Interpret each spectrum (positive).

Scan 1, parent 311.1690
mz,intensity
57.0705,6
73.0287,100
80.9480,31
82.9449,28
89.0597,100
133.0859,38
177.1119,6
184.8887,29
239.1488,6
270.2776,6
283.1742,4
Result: [M+H]+ of C13H26O8; best candidate, uncertain: O=COCCOCCOCCOCCOCCOCCO. (p = 0.63). It comes off at 5.6 min.
Assigned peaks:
  283.1742: C12H27O7+ loss of CO
  239.1488: C10H23O6+ loss of C3H4O2
  177.1119: C8H17O4+ loss of C5H10O4
  133.0859: C6H13O3+ loss of C7H14O5
  89.0597: C4H9O2+
  73.0287: C3H5O2+
  57.0705: C4H9+
Candidates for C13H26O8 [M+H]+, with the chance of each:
  O=COCCOCCOCCOCCOCCOCCO (0.63)
  O=C(O)CCOCCOCCOCCOCCOCCO (0.04)
  something else (0.33)

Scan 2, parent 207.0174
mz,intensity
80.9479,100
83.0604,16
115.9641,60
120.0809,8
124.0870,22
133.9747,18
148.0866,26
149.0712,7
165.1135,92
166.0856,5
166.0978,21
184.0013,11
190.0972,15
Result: By mass alone: 83.0604 C4H7N2+. It comes off at 5.6 min.

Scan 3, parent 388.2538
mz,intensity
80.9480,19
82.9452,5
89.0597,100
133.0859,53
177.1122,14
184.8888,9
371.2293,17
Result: Likely Octaethylene glycol, OCCOCCOCCOCCOCCOCCOCCOCCO (C16H34O9, [M+NH4]+). Likely class: Organooxygen compounds. (p = 0.77). It comes off at 5.6 min.
Assigned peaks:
  371.2293: C16H35O9+ loss of NH3
  177.1122: C8H17O4+ (piece *CCOCCOCCOCCO)
  133.0859: C6H13O3+ (piece *CCOCCOCCO)
  89.0597: C4H9O2+ (piece *CCOCCO)
Candidates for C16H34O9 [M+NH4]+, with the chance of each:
  Octaethylene glycol, OCCOCCOCCOCCOCCOCCOCCOCCO (0.77)
  something else (0.23)

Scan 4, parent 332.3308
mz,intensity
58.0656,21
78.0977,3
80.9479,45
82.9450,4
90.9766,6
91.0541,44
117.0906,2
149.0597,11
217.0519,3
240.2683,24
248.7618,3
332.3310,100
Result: [M]+ of C23H42N: Benzyl-dimethyl-tetradecylammonium, CCCCCCCCCCCCCC[N+](C)(C)Cc1ccccc1, or an isomer much like it. Likely class: Benzene and substituted derivatives. (p = 0.98). It comes off at 5.6 min.
Assigned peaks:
  332.3310: C23H42N+ (precursor)
  240.2683: C16H34N+ loss of C7H8
  91.0541: C7H7+
  58.0656: C3H8N+
Candidates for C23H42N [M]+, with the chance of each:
  Benzyl-dimethyl-tetradecylammonium, CCCCCCCCCCCCCC[N+](C)(C)Cc1ccccc1 (0.98)
  something else (0.02)

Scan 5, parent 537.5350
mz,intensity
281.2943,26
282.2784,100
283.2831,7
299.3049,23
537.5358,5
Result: [M+H]+ of C34H68N2O2; a weak lead is N-[2-(hexadecanoylamino)ethyl]hexadecanamide, CCCCCCCCCCCCCCCC(=O)NCCNC(=O)CCCCCCCCCCCCCCC or something close to it. Likely class: Fatty Acyls. (p = 0.68). It comes off at 5.6 min.
Assigned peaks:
  537.5358: C34H69N2O2+ (precursor)
  299.3049: C18H39N2O+
  282.2784: C18H36NO+
  281.2943: C18H37N2+
Candidates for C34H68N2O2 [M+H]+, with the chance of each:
  N-[2-(hexadecanoylamino)ethyl]hexadecanamide, CCCCCCCCCCCCCCCC(=O)NCCNC(=O)CCCCCCCCCCCCCCC (0.68)
  something else (0.32)

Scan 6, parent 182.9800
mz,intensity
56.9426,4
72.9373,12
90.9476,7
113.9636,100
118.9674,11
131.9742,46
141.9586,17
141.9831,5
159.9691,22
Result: Reads as inorganic or metal-containing ion. (p = 0.80). It comes off at 5.6 min.

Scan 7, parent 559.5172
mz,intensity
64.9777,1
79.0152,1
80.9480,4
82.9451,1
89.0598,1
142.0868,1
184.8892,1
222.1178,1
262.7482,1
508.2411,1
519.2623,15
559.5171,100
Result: Composition C34H68N2NaO2+; not identified further. This ion alone may not settle the call. It comes off at 5.6 min.

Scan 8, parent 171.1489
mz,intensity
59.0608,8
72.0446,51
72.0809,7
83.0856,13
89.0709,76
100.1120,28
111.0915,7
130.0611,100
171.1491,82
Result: Ion C9H19N2O+, likely [M+H]+ of C9H18N2O; structure open. (p = 0.90). It comes off at 5.6 min.
Assigned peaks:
  171.1491: C9H19N2O+ (precursor)
  111.0915: C6H11N2+ loss of C3H8O
  100.1120: C6H14N+ loss of C3H5NO
  89.0709: C3H9N2O+ loss of C6H10
  83.0856: C6H11+ loss of C3H8N2O
  72.0809: C4H10N+ loss of C5H9NO
  72.0446: C3H6NO+ loss of C6H13N
  59.0608: C2H7N2+ loss of C7H12O
Candidates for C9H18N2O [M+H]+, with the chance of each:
  3-amino-N-cyclohexylpropanamide, NCCC(=O)NC1CCCCC1 (0.21)
  3-amino-N-(1-methylcyclopentyl)propanamide, CC1(NC(=O)CCN)CCCC1 (0.05)
  2-amino-N-cyclohexylpropanamide, CC(N)C(=O)NC1CCCCC1 (0.03)
  3-Cyclohexyl-1,1-dimethylurea, CN(C)C(=O)NC1CCCCC1 (0.03)
  something else (0.68)

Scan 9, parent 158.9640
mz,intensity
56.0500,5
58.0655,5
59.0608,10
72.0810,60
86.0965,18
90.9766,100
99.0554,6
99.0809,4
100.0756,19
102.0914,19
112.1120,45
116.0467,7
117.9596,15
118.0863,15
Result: No annotation. It comes off at 5.6 min.

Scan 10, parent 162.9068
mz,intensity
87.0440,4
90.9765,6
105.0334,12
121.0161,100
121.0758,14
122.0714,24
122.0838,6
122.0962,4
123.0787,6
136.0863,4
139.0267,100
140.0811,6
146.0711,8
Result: Unknown. It comes off at 5.7 min.

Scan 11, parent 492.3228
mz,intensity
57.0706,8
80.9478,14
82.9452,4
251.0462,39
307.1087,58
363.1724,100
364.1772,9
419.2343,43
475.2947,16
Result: [M+NH4]+ of C28H43O4P; best candidate, uncertain: bis(2,4-ditert-butylphenyl) hydrogen phosphate, CC(C)(C)c1ccc(OP(=O)(O)Oc2ccc(C(C)(C)C)cc2C(C)(C)C)c(C(C)(C)C)c1. Likely class: Organic phosphoric acids and derivatives. (p = 0.64). It comes off at 5.7 min.
Assigned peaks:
  475.2947: C28H44O4P+ loss of NH3
  419.2343: C24H36O4P+ loss of C4H11N
  363.1724: C20H28O4P+ loss of C8H19N
  307.1087: C16H20O4P+ loss of C12H27N
  251.0462: C12H12O4P+
  57.0706: C4H9+
Candidates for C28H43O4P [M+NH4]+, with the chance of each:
  bis(2,4-ditert-butylphenyl) hydrogen phosphate, CC(C)(C)c1ccc(OP(=O)(O)Oc2ccc(C(C)(C)C)cc2C(C)(C)C)c(C(C)(C)C)c1 (0.64)
  bis(2,6-ditert-butylphenyl) hydrogen phosphate, CC(C)(C)c1cccc(C(C)(C)C)c1OP(=O)(O)Oc1c(C(C)(C)C)cccc1C(C)(C)C (0.04)
  bis(3,5-ditert-butylphenyl) hydrogen phosphate, CC(C)(C)c1cc(OP(=O)(O)Oc2cc(C(C)(C)C)cc(C(C)(C)C)c2)cc(C(C)(C)C)c1 (0.03)
  something else (0.29)

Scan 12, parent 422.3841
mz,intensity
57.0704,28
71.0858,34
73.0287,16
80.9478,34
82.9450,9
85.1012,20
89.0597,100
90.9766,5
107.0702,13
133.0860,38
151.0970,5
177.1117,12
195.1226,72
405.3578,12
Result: [M+NH4]+ of C23H48O5; a weak lead is 2-[2-[2-(2-pentadecoxyethoxy)ethoxy]ethoxy]ethanol, CCCCCCCCCCCCCCCOCCOCCOCCOCCO or something close to it. Likely class: Organooxygen compounds. (p = 0.69). It comes off at 5.7 min.
Assigned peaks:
  405.3578: C23H49O5+ loss of NH3
  195.1226: C8H19O5+
  151.0970: C6H15O4+
  107.0702: C4H11O3+
  85.1012: C6H13+
  73.0287: C3H5O2+
  71.0858: C5H11+
  57.0704: C4H9+
Candidates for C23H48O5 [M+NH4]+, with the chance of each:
  2-[2-[2-(2-pentadecoxyethoxy)ethoxy]ethoxy]ethanol, CCCCCCCCCCCCCCCOCCOCCOCCOCCO (0.69)
  something else (0.31)

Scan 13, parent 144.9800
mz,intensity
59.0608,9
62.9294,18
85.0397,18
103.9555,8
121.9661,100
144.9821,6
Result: Reads as inorganic or metal-containing ion. A better scan would help confirm this. (p = 0.78). It comes off at 5.7 min.

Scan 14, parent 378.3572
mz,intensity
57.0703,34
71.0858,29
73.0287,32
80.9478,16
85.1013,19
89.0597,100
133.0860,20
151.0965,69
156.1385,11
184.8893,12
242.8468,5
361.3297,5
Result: [M+NH4]+ of C21H44O4; a weak lead is 2-[2-(2-pentadecoxyethoxy)ethoxy]ethanol, CCCCCCCCCCCCCCCOCCOCCOCCO or something close to it. Likely class: Organooxygen compounds. (p = 0.70). It comes off at 5.7 min.
Assigned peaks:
  361.3297: C21H45O4+ loss of NH3
  156.1385: C9H18NO+
  151.0965: C6H15O4+
  85.1013: C6H13+
  73.0287: C3H5O2+
  71.0858: C5H11+
  57.0703: C4H9+
Candidates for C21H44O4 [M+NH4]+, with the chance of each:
  2-[2-(2-pentadecoxyethoxy)ethoxy]ethanol, CCCCCCCCCCCCCCCOCCOCCOCCO (0.70)
  something else (0.30)

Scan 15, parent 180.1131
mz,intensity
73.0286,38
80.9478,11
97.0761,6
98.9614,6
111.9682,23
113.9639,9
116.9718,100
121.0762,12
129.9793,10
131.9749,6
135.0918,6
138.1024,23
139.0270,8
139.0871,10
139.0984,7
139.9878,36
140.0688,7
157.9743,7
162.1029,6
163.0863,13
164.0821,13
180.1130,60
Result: Ion C9H14N3O+, likely [M+H]+ of C9H13N3O; structure open. Much of the strong signal is not assigned to this ion. It comes off at 5.8 min.

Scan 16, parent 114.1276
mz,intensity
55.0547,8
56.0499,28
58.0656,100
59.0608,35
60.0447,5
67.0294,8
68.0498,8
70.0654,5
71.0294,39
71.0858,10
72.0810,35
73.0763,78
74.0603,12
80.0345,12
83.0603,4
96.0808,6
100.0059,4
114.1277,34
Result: Ion C7H16N+, likely [M+H]+ of C7H15N; structure open. It comes off at 5.8 min.

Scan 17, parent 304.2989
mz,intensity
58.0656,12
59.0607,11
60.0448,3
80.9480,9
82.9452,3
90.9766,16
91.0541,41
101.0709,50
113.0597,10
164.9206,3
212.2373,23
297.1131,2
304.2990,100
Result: Composition C21H38N+; not identified further. A better scan would help confirm this. It comes off at 5.8 min.

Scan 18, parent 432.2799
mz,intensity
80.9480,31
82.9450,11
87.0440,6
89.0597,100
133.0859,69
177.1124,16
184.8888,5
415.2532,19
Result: Likely Nonaethylene glycol, OCCOCCOCCOCCOCCOCCOCCOCCOCCO (C18H38O10, [M+NH4]+). Likely class: Organooxygen compounds. (p = 0.86). It comes off at 5.8 min.
Assigned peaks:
  415.2532: C18H39O10+ loss of NH3
  177.1124: C8H17O4+ (piece *CCOCCOCCOCCO)
  133.0859: C6H13O3+ (piece *CCOCCOCCO)
  89.0597: C4H9O2+ (piece *CCOCCO)
  87.0440: C4H7O2+
Candidates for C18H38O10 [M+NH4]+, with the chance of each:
  Nonaethylene glycol, OCCOCCOCCOCCOCCOCCOCCOCCOCCO (0.86)
  something else (0.14)

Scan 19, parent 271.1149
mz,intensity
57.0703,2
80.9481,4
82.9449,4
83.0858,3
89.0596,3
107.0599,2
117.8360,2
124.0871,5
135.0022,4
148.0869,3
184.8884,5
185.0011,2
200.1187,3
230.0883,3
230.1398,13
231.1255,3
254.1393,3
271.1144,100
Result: Reads as inorganic or metal-containing ion. A better scan would help confirm this. (p = 0.78). It comes off at 5.8 min.

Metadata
Source given for the study: environmental samples
MS platform: Q Exactive
Preparation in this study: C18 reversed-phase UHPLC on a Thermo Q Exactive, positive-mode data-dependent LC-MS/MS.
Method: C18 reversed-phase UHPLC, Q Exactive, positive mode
Data set: EMP 500 Metabolomics
MassIVE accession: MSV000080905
